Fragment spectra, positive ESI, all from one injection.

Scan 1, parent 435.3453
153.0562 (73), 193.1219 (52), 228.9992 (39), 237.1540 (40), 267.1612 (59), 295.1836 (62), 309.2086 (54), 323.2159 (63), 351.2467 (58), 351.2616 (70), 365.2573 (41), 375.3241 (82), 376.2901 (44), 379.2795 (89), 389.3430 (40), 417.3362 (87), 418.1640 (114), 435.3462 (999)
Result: Tentative composition C27H47O4+. This scan alone may not settle the call. Retention 272 s.

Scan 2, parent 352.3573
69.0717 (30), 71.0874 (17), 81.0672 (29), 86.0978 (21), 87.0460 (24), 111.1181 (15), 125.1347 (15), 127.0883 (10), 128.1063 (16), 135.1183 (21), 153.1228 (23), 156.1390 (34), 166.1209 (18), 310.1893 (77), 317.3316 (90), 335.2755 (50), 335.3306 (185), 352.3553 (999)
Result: Tentative composition C23H46NO+. Retention 299 s.

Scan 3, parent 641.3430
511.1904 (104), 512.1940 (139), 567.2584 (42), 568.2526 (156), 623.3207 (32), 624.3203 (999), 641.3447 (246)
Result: Candidate ion formulas, none certain: C36H53N2O4S2+, score 0.20. Retention 285 s.

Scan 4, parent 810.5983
184.0727 (171, C5H15NO4P+), 750.4735 (44), 752.5204 (31, C42H75NO8P+), 792.5883 (398, C46H83NO7P+), 810.5937 (999, C46H85NO8P+ (precursor))
Result: C46H85NO8P+; most likely C46H84NO8P as [M+H]+. No structure assigned. Class: Glycerophospholipids. This scan alone may not settle the call. Estimated probability 0.77. Retention 307 s.

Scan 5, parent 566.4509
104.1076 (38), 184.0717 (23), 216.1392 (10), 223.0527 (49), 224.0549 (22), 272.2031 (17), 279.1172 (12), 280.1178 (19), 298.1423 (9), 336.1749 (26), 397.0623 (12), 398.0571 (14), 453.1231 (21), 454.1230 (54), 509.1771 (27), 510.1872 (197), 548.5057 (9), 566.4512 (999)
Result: Tentative composition C30H65NO6P+. This scan alone may not settle the call. Retention 285 s.

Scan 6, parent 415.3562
123.0816 (33), 151.0745 (577, C9H11O2+), 159.0793 (27, C11H11O+), 165.0948 (38), 175.0716 (22), 177.0881 (253), 179.0853 (23), 191.1074 (218, C12H15O2+), 205.1202 (93), 219.1392 (60), 239.1821 (26), 269.1429 (21), 357.2556 (32), 380.2589 (33), 387.3250 (134, C26H43O2+), 397.3494 (47), 397.3658 (42), 415.3543 (999, C28H47O2+ (precursor))
Result: Ion formula C28H47O2+; adduct and structure open. This scan alone may not settle the call. Estimated probability 0.94. Retention 303 s.
Ranked candidates for C28H46O2 [M+H]+: CC(C)=CCCC(C)CCCC(C)CCCC1(C)CCc2cc(O)c(C)c(C)c2O1, p=16%; CC(C)=CCCC(C)CCCC(C)CCCC1(C)CCc2c(C)c(O)cc(C)c2O1, p=9%; none of these, p=75%

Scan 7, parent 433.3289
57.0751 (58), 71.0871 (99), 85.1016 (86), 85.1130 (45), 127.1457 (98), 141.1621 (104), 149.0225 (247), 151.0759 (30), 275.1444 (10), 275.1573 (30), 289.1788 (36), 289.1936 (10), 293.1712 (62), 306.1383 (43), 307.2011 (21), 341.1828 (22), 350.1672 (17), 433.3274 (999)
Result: Ion formula C27H45O4+; adduct and structure open. This scan alone may not settle the call. Retention 304 s.

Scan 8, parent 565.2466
215.1442 (24), 223.0508 (124, C11H12O3P+), 241.0648 (20), 271.2054 (44, C19H27O+), 279.1135 (84), 335.1762 (58), 397.0568 (35, C17H19O7P2+), 453.1210 (155, C21H27O7P2+), 509.1840 (637, C25H35O7P2+), 565.2464 (999, C29H43O7P2+ (precursor))
Result: Tentative composition C29H43O7P2+. Estimated probability 0.58. Retention 285 s.

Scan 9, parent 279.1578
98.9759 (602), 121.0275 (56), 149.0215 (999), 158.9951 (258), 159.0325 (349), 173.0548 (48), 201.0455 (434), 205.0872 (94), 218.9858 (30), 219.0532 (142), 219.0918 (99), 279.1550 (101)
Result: Likely calcium adduct ion: CaC10H27N2O4+. Estimated probability 0.73. Retention 299 s.

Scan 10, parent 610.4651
165.0899 (274, C10H13O2+), 355.0697 (49), 431.3878 (999, C29H51O2+), 593.4413 (104, C35H61O7+), 610.4666 (534, C35H64NO7+ (precursor))
Result: [M+NH4]+ of C35H60O7; a weak lead is Cc1c(C)c2c(c(C)c1OC1OC(CO)C(O)C(O)C1O)CCC(C)(CCCC(C)CCCC(C)CCCC(C)C)O2 or something close to it. Class: Prenol lipids. Estimated probability 0.68. Retention 296 s.
Ranked candidates for C35H60O7 [M+NH4]+: Cc1c(C)c2c(c(C)c1OC1OC(CO)C(O)C(O)C1O)CCC(C)(CCCC(C)CCCC(C)CCCC(C)C)O2, p=68%; Cc1c(C)c2c(c(C)c1OC1OC(C(O)CO)C(O)C1O)CCC(C)(CCCC(C)CCCC(C)CCCC(C)C)O2, p=5%; none of these, p=27%

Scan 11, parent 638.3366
215.1419 (32), 223.0509 (68, C11H12O3P+), 271.2050 (78, C19H27O+), 279.1139 (86, C15H20O3P+), 335.1762 (123), 397.0592 (31), 453.1212 (130, C21H27O7P2+), 509.1830 (317, C25H35O7P2+), 565.2452 (378, C29H43O7P2+), 621.3079 (999, C33H51O7P2+), 638.3336 (136, C33H54NO7P2+ (precursor))
Result: Tentative composition C33H54NO7P2+. Estimated probability 0.59. Retention 283 s.
Ranked candidates for C33H50O7P2 [M+NH4]+: CC(C)(C)c1ccc(OP2OCC3(CO2)COP(=O)(Oc2ccc(C(C)(C)C)cc2C(C)(C)C)OC3)c(C(C)(C)C)c1, p=39%; none of these, p=61%

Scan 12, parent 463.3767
125.0593 (80, C7H9O2+), 137.0586 (68, C8H9O2+), 147.0705 (39), 177.0920 (87, C11H13O2+), 221.1162 (56, C13H17O3+), 337.3400 (88), 341.0191 (59), 342.0146 (124), 399.3596 (99, C28H47O+), 403.3549 (176, C27H47O2+), 403.3743 (63), 417.3836 (41), 427.3600 (57), 430.0985 (116), 445.3698 (398, C29H49O3+), 446.1165 (130), 446.1418 (38), 463.3796 (999, C29H51O4+ (precursor))
Result: Tentative composition C29H51O4+. Estimated probability 0.87. Retention 299 s.
Ranked candidates for C29H50O4 [M+H]+: Alpha-Tocospiro A, CC(=O)C1(O)C(C)=C(C)C(=O)C12CCC(C)(CCCC(C)CCCC(C)CCCC(C)C)O2, p=34%; CC(=O)C12OC(C)(CCCC(C)CCCC(C)CCCC(C)C)CCC1(O)C(=O)C(C)=C2C, p=8%; CC1=C2CCC(C)(CCCC(C)CCCC(C)CCCC(C)C)OC23OC3(C)C(C)(O)C1=O, p=8%; none of these, p=50%

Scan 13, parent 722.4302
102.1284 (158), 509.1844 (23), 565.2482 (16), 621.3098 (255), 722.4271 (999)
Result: Fragments with one fitting formula: 102.1284 C6H16N+. Candidate ion formulas, none certain: C35H64NO14+, score 0.16. Retention 279 s.

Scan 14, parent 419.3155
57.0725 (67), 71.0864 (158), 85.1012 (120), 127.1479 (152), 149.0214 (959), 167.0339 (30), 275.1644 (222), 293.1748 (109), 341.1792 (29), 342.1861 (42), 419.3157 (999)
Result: Ion formula C26H43O4+; adduct and structure open. Retention 293 s.

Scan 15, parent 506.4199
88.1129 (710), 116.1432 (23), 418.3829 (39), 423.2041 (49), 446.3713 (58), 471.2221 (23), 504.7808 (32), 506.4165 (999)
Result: Fragments with one fitting formula: 88.1129 C5H14N+. Candidate ion formulas, none certain: C31H56NO4+, score 0.24. Retention 292 s.

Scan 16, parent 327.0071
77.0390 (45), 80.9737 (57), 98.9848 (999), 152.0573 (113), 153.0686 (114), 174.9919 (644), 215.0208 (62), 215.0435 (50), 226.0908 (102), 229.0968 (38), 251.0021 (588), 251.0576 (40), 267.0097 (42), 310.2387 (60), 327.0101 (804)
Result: Ion formula C9H19Cl3O4P+; adduct and structure open. This scan alone may not settle the call. Retention 299 s.

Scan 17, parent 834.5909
184.0750 (46, C12H10NO+), 236.2351 (71), 254.2473 (16), 264.2682 (26, C18H34N+), 474.4645 (35, C32H60NO+), 492.4789 (273, C32H62NO2+), 510.4649 (14), 510.4929 (46), 651.4985 (18, C35H71O10+), 651.5270 (22), 773.5094 (16), 774.5306 (17), 775.4750 (33), 775.4999 (18), 775.5269 (28), 804.4577 (20), 816.5844 (424, C44H82NO12+), 834.5856 (999, C44H84NO13+ (precursor))
Result: Tentatively the lipid Hex2Cer 32:1;O2 (C44H83NO13, [M+H]+). Estimated probability 0.56. Retention 310 s.

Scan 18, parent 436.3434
71.0850 (36, C5H11+), 113.1301 (45), 127.1001 (30), 149.0231 (709, C8H5O3+), 167.0340 (84, C8H7O4+), 261.1455 (28), 271.9705 (45), 275.1620 (101), 279.1619 (61), 293.1733 (38, C17H25O4+), 376.3158 (30), 391.2847 (536, C24H39O4+), 394.2053 (30), 394.3364 (26), 406.2372 (42), 419.3157 (420, C26H43O4+), 419.3919 (34), 436.3402 (999, C26H46NO4+ (precursor))
Result: [M+NH4]+ of C26H42O4; probably Diisononyl phthalate, CC(C)CCCCCCOC(=O)c1ccccc1C(=O)OCCCCCCC(C)C or a near isomer. Class: Benzene and substituted derivatives. Estimated probability 0.75. Retention 302 s.
Ranked candidates for C26H42O4 [M+NH4]+: Diisononyl phthalate, CC(C)CCCCCCOC(=O)c1ccccc1C(=O)OCCCCCCC(C)C, p=75%; Bis(3,5,5-trimethylhexyl) phthalate, CC(CCOC(=O)c1ccccc1C(=O)OCCC(C)CC(C)(C)C)CC(C)(C)C, p=6%; Dinonyl phthalate, CCCCCCCCCOC(=O)c1ccccc1C(=O)OCCCCCCCCC, p=3%; none of these, p=16%

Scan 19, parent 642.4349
105.0706 (85, C8H9+), 119.0535 (37), 239.2418 (35), 385.2820 (70), 505.3411 (81), 519.3356 (31), 583.3849 (87), 589.4633 (87), 601.4507 (273), 607.5464 (66), 625.4105 (999, C38H57O7+), 642.4283 (481, C38H60NO7+ (precursor))
Result: Tentative composition C38H60NO7+. Estimated probability 0.51. Retention 300 s.
Ranked candidates for C38H56O7 [M+NH4]+: CCCCCCCCCCCCCCCC(=O)OCC(O)C1OC(c2ccc(C)cc2)OC2COC(c3ccc(C)cc3)OC21 (in silico), p=10%; none of these, p=90%

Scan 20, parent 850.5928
184.0718 (195, C5H15NO4P+), 667.5192 (30), 791.5114 (54), 832.5811 (822, C48H83NO8P+), 850.5927 (999, C48H85NO9P+ (precursor))
Result: Tentatively the lipid PC 40:6;O (C48H84NO9P, [M+H]+). Estimated probability 0.53. Retention 310 s.

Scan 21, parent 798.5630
184.0727 (231, C5H15NO4P+), 780.5524 (999, C44H79NO8P+), 798.5627 (824, C44H81NO9P+ (precursor))
Result: C44H81NO9P+; most likely C44H80NO9P as [M+H]+. No structure assigned. Estimated probability 0.73. Retention 286 s.

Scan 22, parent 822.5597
184.0724 (117, C5H15NO4P+), 639.4951 (40), 763.4861 (75, C43H72O9P+), 804.5526 (466, C46H79NO8P+), 822.5604 (999, C46H81NO9P+ (precursor))
Result: Probably PC 38:6;O, C46H80NO9P, as [M+H]+. Estimated probability 0.83. Retention 287 s.

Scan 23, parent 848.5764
184.0723 (170, C5H15NO4P+), 228.1960 (27, C13H26NO2+), 621.3113 (50), 788.2798 (20), 789.4995 (24, C45H74O9P+), 830.5662 (582, C48H81NO8P+), 848.5793 (999, C48H83NO9P+ (precursor))
Result: Probably PC 40:7;O, C48H82NO9P, as [M+H]+. Estimated probability 0.84. Retention 284 s.

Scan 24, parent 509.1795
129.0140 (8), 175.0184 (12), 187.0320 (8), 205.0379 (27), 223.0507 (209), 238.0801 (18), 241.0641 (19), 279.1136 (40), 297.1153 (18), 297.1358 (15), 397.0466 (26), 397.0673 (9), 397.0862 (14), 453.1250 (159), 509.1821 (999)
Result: Reads as metal adduct ion. Estimated probability 0.66. Retention 285 s.

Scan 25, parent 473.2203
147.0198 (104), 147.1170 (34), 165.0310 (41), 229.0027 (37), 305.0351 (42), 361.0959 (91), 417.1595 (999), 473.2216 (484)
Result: Mass differences fit C4H8 to 417.1595. Candidate ion formulas, none certain: C23H39O6P2+, score 0.27. Retention 278 s.

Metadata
Study organism: Homo sapiens
Study design: Obese subfertile women underwent a very low energy diet with liquid meal replacement or standard dietary counseling and education. Plasma was profiled before and after the intervention to assess metabolic effects of weight reduction.
Title: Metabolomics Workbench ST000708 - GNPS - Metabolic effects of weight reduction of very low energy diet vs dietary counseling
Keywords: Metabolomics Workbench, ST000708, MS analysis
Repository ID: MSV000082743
